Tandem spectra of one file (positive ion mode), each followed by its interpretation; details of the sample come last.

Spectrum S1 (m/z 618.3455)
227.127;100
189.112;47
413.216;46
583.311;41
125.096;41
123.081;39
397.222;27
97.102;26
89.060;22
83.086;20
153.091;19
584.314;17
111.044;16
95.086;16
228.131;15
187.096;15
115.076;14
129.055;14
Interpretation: Losses from the precursor: H2O + NH3 to 583.311. Fragments with one fitting formula: 115.076 C6H11O2+, 111.044 C6H7O2+, 97.102 C7H13+, 95.086 C7H11+, 89.060 C4H9O2+, 83.086 C6H11+. Possible markers: 89.060 (polyethylene glycol unit). Tentative formulas, best first: C30H52NO12+, score 0.13. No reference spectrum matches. Retention time: 289 s.

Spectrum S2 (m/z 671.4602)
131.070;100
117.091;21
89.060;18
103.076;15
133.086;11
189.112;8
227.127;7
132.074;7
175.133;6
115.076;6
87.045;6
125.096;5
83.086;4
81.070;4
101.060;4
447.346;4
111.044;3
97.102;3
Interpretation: Fragments with one fitting formula: 117.091 C6H13O2+, 115.076 C6H11O2+, 103.076 C5H11O2+, 89.060 C4H9O2+, 87.045 C4H7O2+. Possible markers: 89.060 (polyethylene glycol unit). Tentative formulas, best first: C32H68N2O10P+, score 0.09. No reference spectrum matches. Retention time: 289 s.

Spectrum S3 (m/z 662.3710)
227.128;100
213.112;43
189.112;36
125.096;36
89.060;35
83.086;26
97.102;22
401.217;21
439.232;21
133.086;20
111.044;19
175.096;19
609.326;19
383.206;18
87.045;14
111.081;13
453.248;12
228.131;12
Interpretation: Best ion formula, uncertain: C32H56NO13+. This scan alone may not settle the call. Retention time: 289 s.
Peaks: 83.086: C6H11+; 87.045: C4H7O2+; 89.060: C4H9O2+; 97.102: C7H13+; 111.044: C6H7O2+; 111.081: C7H11O+; 125.096: C8H13O+; 175.096: C8H15O4+; 189.112: C9H17O4+; 213.112: C11H17O4+; 227.128: C12H19O4+; 383.206: C20H31O7+; 401.217: C20H33O8+; 439.232: C23H35O8+; 453.248: C24H37O8+; 609.326: C32H49O11+ loss of 2 H2O + NH3

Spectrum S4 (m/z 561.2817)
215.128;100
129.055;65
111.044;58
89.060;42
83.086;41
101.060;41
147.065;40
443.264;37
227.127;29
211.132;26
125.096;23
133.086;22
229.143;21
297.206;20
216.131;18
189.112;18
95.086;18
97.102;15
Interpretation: Tentative formulas, best first: C27H46O10P+, score 0.65. Under C27H46O10P+: fragments: 297.206 C17H29O4+, 229.143 C12H21O4+, 227.127 C12H19O4+, 215.128 C11H19O4+, 211.132 C12H19O3+, 189.112 C9H17O4+, 147.065 C6H11O4+, 129.055 C6H9O3+, 125.096 C8H13O+, 111.044 C6H7O2+, 101.060 C5H9O2+, 97.102 C7H13+, 95.086 C7H11+, 89.060 C4H9O2+, 83.086 C6H11+. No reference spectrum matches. Retention time: 290 s.

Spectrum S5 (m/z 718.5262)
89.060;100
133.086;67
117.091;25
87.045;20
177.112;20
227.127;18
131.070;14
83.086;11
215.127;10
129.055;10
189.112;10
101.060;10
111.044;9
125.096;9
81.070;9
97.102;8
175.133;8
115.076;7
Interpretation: C35H76NO13+; most likely C35H72O13 as [M+NH4]+. No structure assigned. This scan alone may not settle the call. Retention time: 290 s.
Chance of each structure for C35H72O13 [M+NH4]+: CC(O)COC(C)COC(C)COC(C)COC(C)COC(C)COC(C)COC(C)COC(C)COC(C)COC(C)COCCO (in silico) (10%); CC(CO)OCC(C)OCC(C)OCC(C)OCC(C)OCC(C)OCC(C)OCC(C)OCC(C)OCC(C)OCC(C)OCCO (in silico) (4%); none of these (86%)
Peaks: 81.070: C6H9+; 83.086: C6H11+; 87.045: C4H7O2+; 89.060: C4H9O2+; 97.102: C7H13+; 101.060: C5H9O2+; 111.044: C6H7O2+; 115.076: C6H11O2+; 117.091: C6H13O2+; 125.096: C8H13O+; 129.055: C6H9O3+; 131.070: C6H11O3+; 175.133: C9H19O3+; 189.112: C9H17O4+; 215.127: C11H19O4+; 227.127: C12H19O4+

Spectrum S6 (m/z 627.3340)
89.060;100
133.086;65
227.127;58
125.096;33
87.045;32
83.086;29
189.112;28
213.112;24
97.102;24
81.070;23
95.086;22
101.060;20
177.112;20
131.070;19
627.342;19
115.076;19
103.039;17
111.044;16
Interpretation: Fragments with one fitting formula: 115.076 C6H11O2+, 111.044 C6H7O2+, 103.039 C4H7O3+, 101.060 C5H9O2+, 97.102 C7H13+, 95.086 C7H11+, 89.060 C4H9O2+, 87.045 C4H7O2+, 83.086 C6H11+, 81.070 C6H9+. Possible markers: 89.060 (polyethylene glycol unit). Tentative formulas, best first: C32H51O12+, score 0.36; C27H51N2O14+, score 0.22. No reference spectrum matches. Retention time: 290 s.

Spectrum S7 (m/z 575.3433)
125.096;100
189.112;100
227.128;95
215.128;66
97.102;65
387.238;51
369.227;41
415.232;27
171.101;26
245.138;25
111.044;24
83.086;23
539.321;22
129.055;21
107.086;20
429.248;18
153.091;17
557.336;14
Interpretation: Best ion formula, uncertain: C29H51O11+. Retention time: 291 s.
Peaks: 83.086: C6H11+; 97.102: C7H13+; 107.086: C8H11+; 111.044: C6H7O2+; 125.096: C8H13O+; 129.055: C6H9O3+; 153.091: C9H13O2+; 171.101: C9H15O3+; 189.112: C9H17O4+; 215.128: C11H19O4+; 227.128: C12H19O4+; 245.138: C12H21O5+; 369.227: C20H33O6+; 387.238: C20H35O7+; 415.232: C21H35O8+; 429.248: C22H37O8+; 539.321: C29H47O9+ loss of 2 H2O; 557.336: C29H49O10+ loss of H2O

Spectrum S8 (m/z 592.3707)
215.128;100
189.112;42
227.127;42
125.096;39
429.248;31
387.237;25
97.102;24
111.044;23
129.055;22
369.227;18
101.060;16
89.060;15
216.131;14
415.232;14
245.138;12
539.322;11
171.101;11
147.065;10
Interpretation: C29H54NO11+; most likely C29H50O11 as [M+NH4]+. No structure assigned. This scan alone may not settle the call. Retention time: 291 s.
Peaks: 89.060: C4H9O2+; 97.102: C7H13+; 101.060: C5H9O2+; 111.044: C6H7O2+; 125.096: C8H13O+; 129.055: C6H9O3+; 147.065: C6H11O4+; 171.101: C9H15O3+; 189.112: C9H17O4+; 215.128: C11H19O4+; 227.127: C12H19O4+; 245.138: C12H21O5+; 369.227: C20H33O6+; 387.237: C20H35O7+; 415.232: C21H35O8+; 429.248: C22H37O8+; 539.322: C29H47O9+ loss of 2 H2O + NH3

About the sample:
Listed for the study as a whole: Homo sapiens, environmental samples
Acquired on: Orbitrap (Q-Exactive)
Study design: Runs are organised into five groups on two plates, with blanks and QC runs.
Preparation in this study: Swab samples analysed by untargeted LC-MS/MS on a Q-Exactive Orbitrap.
This injection: material: swab
